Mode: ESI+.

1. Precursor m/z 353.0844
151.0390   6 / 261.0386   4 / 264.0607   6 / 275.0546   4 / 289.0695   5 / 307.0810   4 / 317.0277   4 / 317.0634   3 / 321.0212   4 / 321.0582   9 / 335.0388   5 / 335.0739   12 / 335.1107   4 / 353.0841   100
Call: Candidate ion formulas, none certain: C10H18N4O8P+ (76% of fragment height). Neutral losses: H2O to 335.0739, CH4O to 321.0582, 2 H2O to 317.0634. Retention 2.4 min.

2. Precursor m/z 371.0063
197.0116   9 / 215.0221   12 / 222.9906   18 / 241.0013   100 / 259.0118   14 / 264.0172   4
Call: Reads as metal adduct ion. Retention 2.7 min.

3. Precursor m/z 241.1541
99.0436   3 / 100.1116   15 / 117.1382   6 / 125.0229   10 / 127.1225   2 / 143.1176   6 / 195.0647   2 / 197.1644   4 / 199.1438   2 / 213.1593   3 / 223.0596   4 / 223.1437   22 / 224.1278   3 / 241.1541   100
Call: Fragments: 223.1437 C12H19N2O2+, 100.1116 C6H14N+. Likely formula C12H20N2O3 ([M+H]+, ion C12H21N2O3+). Retention 2.7 min.

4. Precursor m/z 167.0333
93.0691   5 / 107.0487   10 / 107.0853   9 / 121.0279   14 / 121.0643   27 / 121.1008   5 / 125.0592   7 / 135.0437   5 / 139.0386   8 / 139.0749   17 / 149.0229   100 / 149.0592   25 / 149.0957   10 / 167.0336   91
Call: Fragment formulas: 149.0229 C8H5O3+, 121.0279 C7H5O2+. Likely formula C8H6O4 ([M+H]+, ion C8H7O4+). Retention 2.8 min.

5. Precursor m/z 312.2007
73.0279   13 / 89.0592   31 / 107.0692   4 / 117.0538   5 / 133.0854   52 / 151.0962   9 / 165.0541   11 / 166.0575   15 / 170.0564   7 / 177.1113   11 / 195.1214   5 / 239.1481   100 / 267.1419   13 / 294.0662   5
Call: Tentative composition C13H30NO7+. A better scan would help confirm this. Retention 2.9 min.
Structure candidates for C13H26O7 [M+NH4]+, most likely first: COCCOCCOCCOCCOCCC(=O)OC 34% | CCOC(=O)COCCOCCOCCOCCOC 3% | other 63%

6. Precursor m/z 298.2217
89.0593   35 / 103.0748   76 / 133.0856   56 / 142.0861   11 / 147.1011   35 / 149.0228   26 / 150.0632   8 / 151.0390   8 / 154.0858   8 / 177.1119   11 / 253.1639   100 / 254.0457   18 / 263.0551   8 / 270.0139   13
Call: Assigned ions: 253.1639 C11H25O6+, 133.0856 C6H13O3+, 103.0748 C5H11O2+. Likely formula C13H28O6 ([M+NH4]+, ion C13H32NO6+). Retention 3.0 min.

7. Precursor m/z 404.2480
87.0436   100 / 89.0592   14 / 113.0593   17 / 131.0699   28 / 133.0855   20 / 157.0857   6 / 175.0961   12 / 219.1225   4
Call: Tentative composition C16H38NO10+. Another ion of the same compound would help confirm this. Retention 3.0 min.

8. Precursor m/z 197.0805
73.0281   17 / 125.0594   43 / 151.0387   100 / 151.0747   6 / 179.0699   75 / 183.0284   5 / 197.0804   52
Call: Fragment formulas: 179.0699 C10H11O3+, 151.0387 C8H7O3+, 125.0594 C7H9O2+, 73.0281 C3H5O2+. Tentatively beta-Hydroxypropiovanillone, COc1cc(C(=O)CCO)ccc1O (C10H12O4, [M+H]+). Likely class: Organooxygen compounds. Retention 3.2 min.
Structure candidates for C10H12O4 [M+H]+, most likely first: beta-Hydroxypropiovanillone, COc1cc(C(=O)CCO)ccc1O 57% | 3-hydroxy-1-(3-hydroxy-4-methoxyphenyl)propan-1-one, COc1ccc(C(=O)CCO)cc1O 3% | other 40%

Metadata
Source given for the study: environmental samples
Instrument: LTQ Orbitrap Elite
Material: sea spray aerosol on filter
Title: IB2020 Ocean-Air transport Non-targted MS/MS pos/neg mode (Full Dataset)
Keywords: Non-targted MS/MS, DOM, Aerosols, Anthropogenic pollution
MassIVE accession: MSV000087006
